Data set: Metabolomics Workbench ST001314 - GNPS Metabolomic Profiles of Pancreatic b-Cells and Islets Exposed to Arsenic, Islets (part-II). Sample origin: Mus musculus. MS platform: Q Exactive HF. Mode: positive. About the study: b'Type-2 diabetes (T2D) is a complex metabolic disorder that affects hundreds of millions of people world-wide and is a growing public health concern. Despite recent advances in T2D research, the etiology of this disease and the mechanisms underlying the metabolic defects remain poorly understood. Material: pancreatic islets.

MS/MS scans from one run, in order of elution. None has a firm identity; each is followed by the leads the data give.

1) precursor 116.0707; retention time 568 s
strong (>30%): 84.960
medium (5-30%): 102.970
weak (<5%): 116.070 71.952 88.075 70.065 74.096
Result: Composition C5H10NO2+; not identified further. Much of the strong signal is not assigned to this ion.

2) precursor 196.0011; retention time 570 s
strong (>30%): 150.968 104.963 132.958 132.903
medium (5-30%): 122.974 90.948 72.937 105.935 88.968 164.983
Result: Likely inorganic or metal-containing ion.

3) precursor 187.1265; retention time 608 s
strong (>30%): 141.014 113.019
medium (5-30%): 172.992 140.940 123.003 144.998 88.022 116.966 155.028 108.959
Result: Best ion formula, uncertain: C9H19N2S+. The call may need more than this one scan. Much of the strong signal is not assigned to this ion.

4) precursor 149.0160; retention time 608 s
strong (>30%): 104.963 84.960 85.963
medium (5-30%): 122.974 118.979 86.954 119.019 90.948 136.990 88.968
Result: Likely inorganic or metal-containing ion.

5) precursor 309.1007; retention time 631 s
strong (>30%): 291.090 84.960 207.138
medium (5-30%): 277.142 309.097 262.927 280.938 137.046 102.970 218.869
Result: Mass differences fit H2O to 291.090.

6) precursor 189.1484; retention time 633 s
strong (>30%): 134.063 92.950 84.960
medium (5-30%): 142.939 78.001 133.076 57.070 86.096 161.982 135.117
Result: Mass differences fit 3 H2O to 135.117.

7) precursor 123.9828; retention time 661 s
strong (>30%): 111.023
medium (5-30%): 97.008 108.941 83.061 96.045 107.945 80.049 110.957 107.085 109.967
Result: Unknown.

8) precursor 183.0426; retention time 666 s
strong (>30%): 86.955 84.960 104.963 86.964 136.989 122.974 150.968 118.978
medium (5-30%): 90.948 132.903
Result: No confident match or formula.

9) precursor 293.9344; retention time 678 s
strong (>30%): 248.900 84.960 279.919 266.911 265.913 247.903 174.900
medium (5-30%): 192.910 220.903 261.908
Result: Likely inorganic or metal-containing ion.

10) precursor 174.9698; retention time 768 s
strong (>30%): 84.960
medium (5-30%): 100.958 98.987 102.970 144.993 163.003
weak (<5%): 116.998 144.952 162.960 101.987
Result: Likely inorganic or metal-containing ion.

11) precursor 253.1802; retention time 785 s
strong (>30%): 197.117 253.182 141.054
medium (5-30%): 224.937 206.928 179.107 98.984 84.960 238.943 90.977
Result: Tentative formulas, best first: C15H25O3+ (55% of fragment height). If C15H25O3+: fragment formulas: 197.117 C11H17O3+, 179.107 C11H15O2+, 141.054 C7H9O3+. Mass differences fit C4H8 to 197.117.

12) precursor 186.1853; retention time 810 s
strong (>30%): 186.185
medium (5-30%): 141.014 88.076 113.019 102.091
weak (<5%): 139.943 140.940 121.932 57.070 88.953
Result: Ion C11H24NO+, likely [M+H]+ of C11H23NO; structure open.

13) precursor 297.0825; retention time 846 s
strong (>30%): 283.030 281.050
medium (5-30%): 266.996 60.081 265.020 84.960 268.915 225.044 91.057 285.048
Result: Not annotated.

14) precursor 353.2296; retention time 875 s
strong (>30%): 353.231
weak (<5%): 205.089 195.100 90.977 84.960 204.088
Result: Best ion formula, uncertain: C18H34NaO5+. This ion alone may not settle the call.

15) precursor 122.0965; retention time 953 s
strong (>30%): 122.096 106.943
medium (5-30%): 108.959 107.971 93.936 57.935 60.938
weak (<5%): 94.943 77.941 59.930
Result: Best ion formula, uncertain: C8H12N+. The call may need more than this one scan.

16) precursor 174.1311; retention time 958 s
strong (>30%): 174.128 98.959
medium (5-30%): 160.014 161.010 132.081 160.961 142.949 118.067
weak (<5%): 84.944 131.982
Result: Mass differences fit C4H8 to 118.067.
